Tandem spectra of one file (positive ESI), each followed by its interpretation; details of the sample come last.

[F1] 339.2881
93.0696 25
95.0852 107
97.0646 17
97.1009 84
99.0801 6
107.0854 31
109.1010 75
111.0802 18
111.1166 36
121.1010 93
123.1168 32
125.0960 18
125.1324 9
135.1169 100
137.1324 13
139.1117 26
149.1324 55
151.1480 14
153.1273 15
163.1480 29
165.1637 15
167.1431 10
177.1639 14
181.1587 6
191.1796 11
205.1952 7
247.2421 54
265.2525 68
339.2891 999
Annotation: Likely formula C21H40O4 ([M+H-H2O]+, ion C21H39O3+). Confidence 0.84. Observed at 23.1 min.
Assigned peaks: 93.0696 C7H9+; 95.0852 C7H11+; 97.0646 C6H9O+; 97.1009 C7H13+; 99.0801 C6H11O+; 107.0854 C8H11+; 109.1010 C8H13+; 111.0802 C7H11O+; 111.1166 C8H15+; 121.1010 C9H13+; 123.1168 C9H15+; 125.0960 C8H13O+; 125.1324 C9H17+; 135.1169 C10H15+; 137.1324 C10H17+; 139.1117 C9H15O+; 149.1324 C11H17+; 151.1480 C11H19+; 153.1273 C10H17O+; 163.1480 C12H19+; 165.1637 C12H21+; 167.1431 C11H19O+; 177.1639 C13H21+; 181.1587 C12H21O+; 191.1796 C14H23+; 205.1952 C15H25+; 247.2421 C18H31+; 265.2525 C18H33O+; 339.2891 C21H39O3+ precursor

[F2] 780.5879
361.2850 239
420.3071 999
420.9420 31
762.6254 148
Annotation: Best ion formula, uncertain: C45H83NO7P+. This scan alone may not settle the call. Observed at 22.9 min.

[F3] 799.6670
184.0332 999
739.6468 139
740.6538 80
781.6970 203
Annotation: Best ion formula, uncertain: C46H92N2O6P+. This scan alone may not settle the call. Some main peaks are unassigned, so the spectrum may be mixed. Observed at 22.9 min.

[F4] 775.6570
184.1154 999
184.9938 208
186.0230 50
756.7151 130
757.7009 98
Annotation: Ion formula C44H90N2O6P+; adduct and structure open. The selected precursor is its M+2 isotope peak. Observed at 22.5 min.

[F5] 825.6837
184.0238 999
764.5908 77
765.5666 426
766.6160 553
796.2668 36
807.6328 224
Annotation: Ion formula C48H94N2O6P+; adduct and structure open. This scan alone may not settle the call. Observed at 22.6 min.

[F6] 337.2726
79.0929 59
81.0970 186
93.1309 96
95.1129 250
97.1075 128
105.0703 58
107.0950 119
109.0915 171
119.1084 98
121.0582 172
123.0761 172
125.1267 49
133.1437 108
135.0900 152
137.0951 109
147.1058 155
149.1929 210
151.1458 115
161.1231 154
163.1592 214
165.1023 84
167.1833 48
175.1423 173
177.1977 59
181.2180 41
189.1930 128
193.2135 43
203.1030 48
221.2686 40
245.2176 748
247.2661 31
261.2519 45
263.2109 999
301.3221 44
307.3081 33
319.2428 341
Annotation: Best ion formula, uncertain: C21H37O3+. Some main peaks are unassigned, so the spectrum may be mixed. Observed at 22.4 min.

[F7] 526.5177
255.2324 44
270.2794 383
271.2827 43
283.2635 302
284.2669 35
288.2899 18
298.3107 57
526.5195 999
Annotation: Ion formula C33H68NO3+; adduct and structure open. This scan alone may not settle the call. Confidence 0.96. Observed at 22.7 min.
Assigned peaks: 255.2324 C16H31O2+; 270.2794 C17H36NO+; 283.2635 C18H35O2+; 288.2899 C17H38NO2+; 298.3107 C19H40NO+; 526.5195 C33H68NO3+ precursor

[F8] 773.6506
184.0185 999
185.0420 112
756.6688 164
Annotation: Best ion formula, uncertain: C44H90N2O6P+. Observed at 22.6 min.

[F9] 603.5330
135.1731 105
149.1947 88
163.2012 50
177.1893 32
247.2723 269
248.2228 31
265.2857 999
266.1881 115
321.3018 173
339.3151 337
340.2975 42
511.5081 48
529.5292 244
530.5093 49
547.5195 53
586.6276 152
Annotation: Ion formula C39H71O4+; adduct and structure open. This scan alone may not settle the call. Some main peaks are unassigned, so the spectrum may be mixed. Observed at 23.1 min.

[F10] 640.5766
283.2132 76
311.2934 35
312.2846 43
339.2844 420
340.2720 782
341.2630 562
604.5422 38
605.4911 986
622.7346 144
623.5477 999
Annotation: Best ion formula, uncertain: C39H76NO5+. The selected precursor is its M+2 isotope peak. Observed at 23.2 min.

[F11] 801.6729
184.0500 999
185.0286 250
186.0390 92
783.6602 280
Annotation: Tentatively the lipid SM 41:2;O2 (C46H91N2O6P, [M+H]+). The selected precursor is its M+2 isotope peak. Confidence 0.68. Observed at 22.4 min.

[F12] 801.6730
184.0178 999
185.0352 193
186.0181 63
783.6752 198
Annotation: Best ion formula, uncertain: C46H92N2O6P+. The selected precursor is its M+2 isotope peak. Observed at 22.8 min.

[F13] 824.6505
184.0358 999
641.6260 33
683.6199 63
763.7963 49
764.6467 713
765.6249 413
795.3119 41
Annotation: Best ion formula, uncertain: C48H91NO7P+. This scan alone may not settle the call. Observed at 22.9 min.

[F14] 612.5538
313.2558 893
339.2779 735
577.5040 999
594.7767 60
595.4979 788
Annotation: Best ion formula, uncertain: C37H74NO5+. Observed at 23.1 min.

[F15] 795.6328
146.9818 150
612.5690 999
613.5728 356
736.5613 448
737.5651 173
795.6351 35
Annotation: Likely formula C44H89N2O6P ([M+Na]+, ion C44H89N2NaO6P+). Likely class: Sphingolipids. Confidence 0.78. Observed at 22.5 min.
Assigned peaks: 146.9818 C2H5NaO4P+; 736.5613 C41H80NNaO6P+; 795.6351 C44H89N2NaO6P+ precursor

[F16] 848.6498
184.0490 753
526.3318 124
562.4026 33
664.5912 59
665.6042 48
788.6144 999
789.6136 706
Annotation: Best ion formula, uncertain: C50H91NO7P+. This scan alone may not settle the call. Confidence 0.79. Observed at 22.6 min.
Assigned peaks: 789.6136 C48H86O6P+

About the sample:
Source: Homo sapiens
Sample: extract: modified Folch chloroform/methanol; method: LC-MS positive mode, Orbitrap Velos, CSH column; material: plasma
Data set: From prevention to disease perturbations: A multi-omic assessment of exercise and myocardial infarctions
